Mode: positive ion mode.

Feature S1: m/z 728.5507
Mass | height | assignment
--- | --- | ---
298.2814 | 7 | 
297.2780 | 100 | C19H37O2+
133.0858 | 11 | 
89.0597 | 19 | C4H9O2+
Assignment: Ion C37H78NO12+, likely [M+NH4]+ of C37H74O12; structure open. Observed at 8.1 min.
Structure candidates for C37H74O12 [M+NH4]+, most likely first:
CCCCCCCCCCCCCCCCC(=O)OCCOCCOCCOCCOCCOCCOCCOCCOCCOCCO (in silico): 0.19
other: 0.81

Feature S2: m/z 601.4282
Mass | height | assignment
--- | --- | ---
601.4290 | 100 | C31H62NaO9+ precursor
331.1720 | 2 | C14H28NaO7+
283.2619 | 1 | C18H35O2+
227.2010 | 1 | C14H27O2+
177.1122 | 1 | 
133.0859 | 2 | 
101.0597 | 12 | C5H9O2+
95.0856 | 1 | C7H11+
89.0597 | 4 | 
87.0440 | 2 | C4H7O2+
85.1012 | 1 | C6H13+
81.0700 | 1 | C6H9+
81.0311 | 1 | C3H6NaO+
73.0285 | 1 | C3H5O2+
71.0857 | 2 | C5H11+
59.0495 | 2 | C3H7O+
57.0702 | 2 | C4H9+
Assignment: Tentative composition C31H62NaO9+. Observed at 8.2 min.

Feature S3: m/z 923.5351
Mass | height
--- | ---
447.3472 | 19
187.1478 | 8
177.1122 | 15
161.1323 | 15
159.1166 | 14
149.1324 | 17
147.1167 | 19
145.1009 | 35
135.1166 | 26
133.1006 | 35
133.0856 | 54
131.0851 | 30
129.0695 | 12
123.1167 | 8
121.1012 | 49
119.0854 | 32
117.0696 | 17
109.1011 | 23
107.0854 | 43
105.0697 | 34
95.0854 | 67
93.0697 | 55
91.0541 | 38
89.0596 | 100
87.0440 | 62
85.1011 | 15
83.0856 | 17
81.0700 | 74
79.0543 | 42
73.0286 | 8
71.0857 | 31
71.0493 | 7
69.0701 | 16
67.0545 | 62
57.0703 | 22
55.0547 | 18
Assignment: Fragments with one fitting formula: 161.1323 C12H17+, 159.1166 C12H15+, 149.1324 C11H17+, 147.1167 C11H15+, 145.1009 C11H13+, 135.1166 C10H15+, 131.0851 C10H11+, 129.0695 C10H9+, 123.1167 C9H15+, 121.1012 C9H13+, 119.0854 C9H11+, 117.0696 C9H9+, 109.1011 C8H13+, 107.0854 C8H11+, 105.0697 C8H9+, 95.0854 C7H11+, 93.0697 C7H9+, 91.0541 C7H7+, 89.0596 C4H9O2+, 87.0440 C4H7O2+, 85.1011 C6H13+, 83.0856 C6H11+, 81.0700 C6H9+, 79.0543 C6H7+, 73.0286 C3H5O2+, 71.0857 C5H11+, 71.0493 C4H7O+, 69.0701 C5H9+, 67.0545 C5H7+, 57.0703 C4H9+, 55.0547 C4H7+. No formula scored well. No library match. Observed at 8.3 min.

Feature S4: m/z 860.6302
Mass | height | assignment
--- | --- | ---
298.2818 | 7 | 
297.2780 | 100 | C19H37O2+
177.1120 | 6 | C8H17O4+
133.0858 | 18 | 
95.0854 | 3 | 
89.0597 | 32 | C4H9O2+
87.0440 | 8 | C4H7O2+
81.0700 | 3 | 
71.0858 | 3 | 
57.0703 | 3 | 
Assignment: Ion C43H90NO15+, likely [M+NH4]+ of C43H86O15; structure open. Observed at 8.2 min.
Structure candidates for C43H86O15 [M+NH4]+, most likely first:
CCCCCCCCCCCCCCCCC(=O)OCCOCCOCCOCCOCCOCCOCCOCCOCCOCCOCCOCCOCCO (in silico): 0.18
other: 0.82

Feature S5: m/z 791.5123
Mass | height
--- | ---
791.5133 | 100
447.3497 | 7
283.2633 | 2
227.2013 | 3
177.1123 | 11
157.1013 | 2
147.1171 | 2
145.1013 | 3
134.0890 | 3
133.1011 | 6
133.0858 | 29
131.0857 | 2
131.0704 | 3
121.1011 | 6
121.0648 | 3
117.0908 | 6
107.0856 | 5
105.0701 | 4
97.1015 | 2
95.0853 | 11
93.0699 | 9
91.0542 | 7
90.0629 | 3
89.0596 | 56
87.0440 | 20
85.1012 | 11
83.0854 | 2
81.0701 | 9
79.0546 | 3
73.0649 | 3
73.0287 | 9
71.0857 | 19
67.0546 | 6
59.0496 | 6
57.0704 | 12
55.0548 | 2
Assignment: Fragments with one fitting formula: 145.1013 C11H13+, 131.0704 C6H11O3+, 121.1011 C9H13+, 121.0648 C8H9O+, 117.0908 C6H13O2+, 107.0856 C8H11+, 105.0701 C8H9+, 95.0853 C7H11+, 93.0699 C7H9+, 91.0542 C7H7+, 89.0596 C4H9O2+, 87.0440 C4H7O2+, 85.1012 C6H13+, 81.0701 C6H9+, 79.0546 C6H7+, 73.0649 C4H9O+, 73.0287 C3H5O2+, 71.0857 C5H11+, 67.0546 C5H7+, 59.0496 C3H7O+, 57.0704 C4H9+. No formula scored well. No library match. Observed at 8.2 min.

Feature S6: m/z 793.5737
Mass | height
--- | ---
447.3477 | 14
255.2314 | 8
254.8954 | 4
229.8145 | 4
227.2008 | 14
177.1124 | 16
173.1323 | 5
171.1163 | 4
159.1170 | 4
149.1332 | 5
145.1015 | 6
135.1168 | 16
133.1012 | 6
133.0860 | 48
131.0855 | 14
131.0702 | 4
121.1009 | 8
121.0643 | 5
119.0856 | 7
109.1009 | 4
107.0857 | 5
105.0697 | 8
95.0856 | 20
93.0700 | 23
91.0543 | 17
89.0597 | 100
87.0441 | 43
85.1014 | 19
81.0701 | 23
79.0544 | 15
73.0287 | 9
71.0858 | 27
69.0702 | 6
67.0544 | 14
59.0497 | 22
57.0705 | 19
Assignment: Fragments with one fitting formula: 145.1015 C11H13+, 135.1168 C10H15+, 131.0855 C10H11+, 121.1009 C9H13+, 119.0856 C9H11+, 105.0697 C8H9+, 95.0856 C7H11+, 93.0700 C7H9+, 91.0543 C7H7+, 89.0597 C4H9O2+, 87.0441 C4H7O2+, 85.1014 C6H13+, 81.0701 C6H9+, 79.0544 C6H7+, 73.0287 C3H5O2+, 71.0858 C5H11+, 69.0702 C5H9+, 67.0544 C5H7+, 59.0497 C3H7O+, 57.0705 C4H9+. No formula scored well. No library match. Observed at 8.2 min.

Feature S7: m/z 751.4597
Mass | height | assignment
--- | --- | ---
691.4364 | 14 | 
631.4161 | 13 | 
571.3956 | 17 | 
511.3757 | 14 | C33H51O4+
447.3469 | 14 | C28H47O4+
227.2000 | 44 | C14H27O2+
227.1651 | 13 | 
177.1122 | 17 | 
163.1480 | 7 | C12H19+
161.1328 | 12 | C12H17+
147.1170 | 12 | C11H15+
135.1171 | 18 | C10H15+
133.1015 | 17 | 
133.0858 | 47 | 
131.0854 | 7 | C10H11+
123.1170 | 7 | C9H15+
121.1012 | 21 | C9H13+
119.0855 | 12 | C9H11+
109.1009 | 26 | C8H13+
107.0853 | 24 | C8H11+
105.0697 | 13 | C8H9+
95.0857 | 45 | C7H11+
93.0698 | 23 | C7H9+
91.0545 | 7 | C7H7+
89.0597 | 100 | 
87.0440 | 48 | C4H7O2+
83.0856 | 12 | C6H11+
81.0700 | 34 | C6H9+
79.0546 | 19 | C6H7+
73.0286 | 12 | C3H5O2+
71.0858 | 28 | C5H11+
69.0703 | 17 | C5H9+
67.0545 | 29 | C5H7+
59.0496 | 7 | C3H7O+
57.0704 | 19 | C4H9+
55.0548 | 7 | C4H7+
Assignment: Tentative composition C41H67O12+. A better scan would help confirm this. Observed at 8.2 min.

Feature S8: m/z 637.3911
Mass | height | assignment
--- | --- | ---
637.3920 | 100 | C33H58NaO10+ precursor
577.3716 | 45 | C31H54NaO8+
517.3487 | 46 | C29H50NaO6+
457.3277 | 42 | C27H46NaO4+
397.3071 | 14 | C25H42NaO2+
315.3034 | 12 | C23H39+
227.2007 | 9 | C14H27O2+
163.1481 | 8 | C12H19+
161.1324 | 9 | C12H17+
149.1325 | 15 | C11H17+
135.1166 | 26 | C10H15+
133.1011 | 12 | 
133.0859 | 11 | 
123.1168 | 15 | C9H15+
121.1011 | 34 | C9H13+
119.0853 | 11 | C9H11+
115.0754 | 12 | C6H11O2+
109.1011 | 35 | C8H13+
107.0853 | 23 | C8H11+
105.0699 | 9 | C8H9+
101.0596 | 32 | C5H9O2+
97.1009 | 10 | C7H13+
95.0854 | 57 | C7H11+
93.0698 | 28 | C7H9+
91.0542 | 9 | C7H7+
89.0597 | 19 | C4H9O2+
87.0440 | 10 | C4H7O2+
83.0855 | 10 | C6H11+
81.0699 | 56 | C6H9+
79.0543 | 17 | C6H7+
71.0858 | 10 | C5H11+
69.0702 | 18 | C5H9+
67.0545 | 37 | C5H7+
59.0495 | 22 | C3H7O+
57.0702 | 9 | C4H9+
55.0547 | 8 | C4H7+
Assignment: Tentative composition C33H58NaO10+. Observed at 8.2 min.

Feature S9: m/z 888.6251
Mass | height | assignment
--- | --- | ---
284.2663 | 6 | 
283.2625 | 100 | C18H35O2+
133.0858 | 6 | 
131.0704 | 4 | 
95.0854 | 3 | 
89.0597 | 11 | C4H9O2+
87.0440 | 86 | C4H7O2+
81.0700 | 3 | 
71.0858 | 4 | 
67.0546 | 3 | 
57.0703 | 3 | 
Assignment: Ion C44H90NO16+, likely [M+NH4]+ of C44H86O16; structure open. A better scan would help confirm this. Observed at 8.2 min.
Structure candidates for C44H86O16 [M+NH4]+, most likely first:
CCCCCCCCCCCCCCCCCC(=O)OCCOCCOCCOCCOCCOCCOCCOCCOCCOCCOCCOCCOCC(=O)O: 0.47
other: 0.53

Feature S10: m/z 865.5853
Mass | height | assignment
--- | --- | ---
865.5839 | 46 | C43H86NaO15+ precursor
447.3468 | 12 | C28H47O4+
291.2304 | 5 | 
191.1788 | 5 | C14H23+
177.1119 | 15 | C8H17O4+
171.1167 | 10 | C13H15+
159.1170 | 10 | C12H15+
147.1166 | 6 | C11H15+
145.1011 | 12 | C11H13+
135.1166 | 6 | C10H15+
133.1012 | 14 | 
133.0858 | 52 | 
131.0854 | 12 | C10H11+
131.0699 | 5 | C6H11O3+
129.0697 | 10 | C10H9+
123.1172 | 5 | C9H15+
121.1010 | 15 | C9H13+
121.0646 | 15 | C8H9O+
119.0854 | 16 | C9H11+
117.0695 | 11 | C9H9+
109.1014 | 11 | C8H13+
107.0856 | 10 | C8H11+
105.0699 | 18 | C8H9+
95.0853 | 25 | C7H11+
93.0699 | 25 | C7H9+
91.0542 | 17 | C7H7+
89.0596 | 100 | C4H9O2+
87.0441 | 48 | C4H7O2+
85.1013 | 13 | C6H13+
83.0857 | 10 | C6H11+
81.0699 | 32 | C6H9+
79.0543 | 16 | C6H7+
73.0285 | 13 | C3H5O2+
71.0859 | 22 | C5H11+
67.0545 | 21 | C5H7+
57.0704 | 12 | C4H9+
Assignment: Ion C43H86NaO15+, likely [M+Na]+ of C43H86O15; structure open. This ion alone may not settle the call. Observed at 8.2 min.

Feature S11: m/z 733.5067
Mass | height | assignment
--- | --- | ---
733.5070 | 100 | C37H74NaO12+ precursor
463.2517 | 3 | C20H40NaO10+
447.3471 | 3 | 
312.2983 | 1 | 
311.2937 | 6 | C20H39O2+
247.2061 | 1 | C17H27O+
177.1126 | 4 | C8H17O4+
175.1485 | 1 | C13H19+
149.1324 | 1 | C11H17+
147.1168 | 1 | C11H15+
135.1169 | 1 | C10H15+
133.1011 | 1 | 
133.0858 | 12 | 
131.0854 | 3 | C10H11+
121.1013 | 3 | C9H13+
121.0649 | 2 | C8H9O+
119.0855 | 3 | C9H11+
117.0912 | 2 | C6H13O2+
109.1012 | 4 | C8H13+
107.0852 | 3 | C8H11+
105.0695 | 1 | C8H9+
97.1011 | 1 | C7H13+
95.0852 | 5 | C7H11+
93.0699 | 4 | C7H9+
91.0544 | 2 | C7H7+
89.0596 | 24 | C4H9O2+
87.0440 | 11 | C4H7O2+
85.1012 | 4 | C6H13+
83.0857 | 1 | C6H11+
81.0700 | 7 | C6H9+
79.0543 | 3 | C6H7+
73.0287 | 4 | C3H5O2+
71.0857 | 6 | C5H11+
67.0545 | 4 | C5H7+
59.0496 | 4 | C3H7O+
57.0704 | 3 | C4H9+
Assignment: Ion C37H74NaO12+, likely [M+Na]+ of C37H74O12; structure open. This ion alone may not settle the call. Observed at 8.1 min.

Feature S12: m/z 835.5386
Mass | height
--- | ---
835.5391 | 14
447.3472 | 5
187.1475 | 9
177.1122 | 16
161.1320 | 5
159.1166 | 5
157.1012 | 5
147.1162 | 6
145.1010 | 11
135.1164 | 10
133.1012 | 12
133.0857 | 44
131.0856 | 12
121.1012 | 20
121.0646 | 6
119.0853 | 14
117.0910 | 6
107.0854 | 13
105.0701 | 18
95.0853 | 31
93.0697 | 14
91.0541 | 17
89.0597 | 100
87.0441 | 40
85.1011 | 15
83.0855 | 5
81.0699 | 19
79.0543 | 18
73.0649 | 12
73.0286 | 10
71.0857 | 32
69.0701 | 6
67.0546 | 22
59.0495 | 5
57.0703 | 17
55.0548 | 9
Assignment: Fragments with one fitting formula: 157.1012 C12H13+, 147.1162 C11H15+, 145.1010 C11H13+, 135.1164 C10H15+, 131.0856 C10H11+, 121.1012 C9H13+, 121.0646 C8H9O+, 119.0853 C9H11+, 117.0910 C6H13O2+, 107.0854 C8H11+, 105.0701 C8H9+, 95.0853 C7H11+, 93.0697 C7H9+, 91.0541 C7H7+, 89.0597 C4H9O2+, 87.0441 C4H7O2+, 85.1011 C6H13+, 83.0855 C6H11+, 81.0699 C6H9+, 79.0543 C6H7+, 73.0649 C4H9O+, 73.0286 C3H5O2+, 71.0857 C5H11+, 69.0701 C5H9+, 67.0546 C5H7+, 57.0703 C4H9+, 55.0548 C4H7+. No formula scored well. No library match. Observed at 8.2 min.

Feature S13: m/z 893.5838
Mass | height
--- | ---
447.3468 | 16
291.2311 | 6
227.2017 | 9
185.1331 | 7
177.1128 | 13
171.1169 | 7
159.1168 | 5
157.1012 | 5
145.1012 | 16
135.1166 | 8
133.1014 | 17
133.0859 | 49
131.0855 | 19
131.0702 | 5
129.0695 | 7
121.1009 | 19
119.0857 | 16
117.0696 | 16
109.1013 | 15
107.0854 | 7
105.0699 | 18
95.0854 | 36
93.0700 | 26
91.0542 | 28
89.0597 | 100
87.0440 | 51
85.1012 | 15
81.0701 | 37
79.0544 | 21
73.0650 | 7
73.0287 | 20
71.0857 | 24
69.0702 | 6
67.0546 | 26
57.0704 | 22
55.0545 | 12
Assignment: Fragments with one fitting formula: 171.1169 C13H15+, 159.1168 C12H15+, 157.1012 C12H13+, 145.1012 C11H13+, 135.1166 C10H15+, 131.0855 C10H11+, 131.0702 C6H11O3+, 129.0695 C10H9+, 121.1009 C9H13+, 119.0857 C9H11+, 117.0696 C9H9+, 109.1013 C8H13+, 107.0854 C8H11+, 105.0699 C8H9+, 95.0854 C7H11+, 93.0700 C7H9+, 91.0542 C7H7+, 89.0597 C4H9O2+, 87.0440 C4H7O2+, 85.1012 C6H13+, 81.0701 C6H9+, 79.0544 C6H7+, 73.0650 C4H9O+, 73.0287 C3H5O2+, 71.0857 C5H11+, 69.0702 C5H9+, 67.0546 C5H7+, 57.0704 C4H9+, 55.0545 C4H7+. No formula scored well. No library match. Observed at 8.2 min.

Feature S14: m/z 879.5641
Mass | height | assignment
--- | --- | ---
447.3457 | 15 | 
291.2300 | 4 | C17H32NaO2+
177.1119 | 14 | C8H17O4+
171.1169 | 4 | 
161.1334 | 4 | C12H17+
145.1015 | 6 | C11H13+
143.0856 | 6 | C11H11+
135.1174 | 10 | C10H15+
133.1013 | 12 | 
133.0858 | 45 | 
131.0854 | 5 | C10H11+
121.1010 | 10 | C9H13+
121.0643 | 5 | C8H9O+
119.0854 | 10 | C9H11+
117.0907 | 5 | C6H13O2+
117.0699 | 5 | C9H9+
113.0601 | 4 | C6H9O2+
109.1011 | 10 | C8H13+
107.0853 | 10 | C8H11+
105.0696 | 10 | C8H9+
95.0854 | 23 | C7H11+
93.0698 | 18 | C7H9+
91.0542 | 14 | C7H7+
90.0632 | 4 | 
89.0597 | 100 | C4H9O2+
87.0440 | 38 | C4H7O2+
85.1012 | 11 | C6H13+
83.0855 | 4 | C6H11+
81.0699 | 18 | C6H9+
79.0544 | 12 | C6H7+
73.0287 | 11 | C3H5O2+
71.0857 | 21 | C5H11+
69.0703 | 5 | C5H9+
67.0546 | 14 | C5H7+
59.0496 | 3 | 
57.0703 | 19 | C4H9+
Assignment: Tentative composition C43H84NaO16+. This ion alone may not settle the call. Observed at 8.2 min.

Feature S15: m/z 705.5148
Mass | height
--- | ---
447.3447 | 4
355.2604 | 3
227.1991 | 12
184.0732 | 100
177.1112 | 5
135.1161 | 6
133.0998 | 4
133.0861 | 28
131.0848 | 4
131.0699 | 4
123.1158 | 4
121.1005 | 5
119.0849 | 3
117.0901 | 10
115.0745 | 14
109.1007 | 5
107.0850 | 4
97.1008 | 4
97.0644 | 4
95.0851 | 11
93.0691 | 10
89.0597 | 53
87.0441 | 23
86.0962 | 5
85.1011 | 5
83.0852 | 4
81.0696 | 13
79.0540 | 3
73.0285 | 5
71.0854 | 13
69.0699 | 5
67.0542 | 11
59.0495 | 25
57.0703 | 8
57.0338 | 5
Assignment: Fragments with one fitting formula: 135.1161 C10H15+, 121.1005 C9H13+, 109.1007 C8H13+, 95.0851 C7H11+, 93.0691 C7H9+, 89.0597 C4H9O2+, 87.0441 C4H7O2+, 81.0696 C6H9+, 71.0854 C5H11+, 69.0699 C5H9+, 67.0542 C5H7+, 59.0495 C3H7O+, 57.0703 C4H9+, 57.0338 C3H5O+. No formula scored well. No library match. Observed at 8.3 min.

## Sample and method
Species: Homo sapiens
Acquired on: Q Exactive
Study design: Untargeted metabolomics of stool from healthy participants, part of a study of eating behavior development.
Sample: extract: ethanol-water (9:1); clinical group: healthy; method: C18 RP-UHPLC, Q Exactive, positive mode; material: stool
Study: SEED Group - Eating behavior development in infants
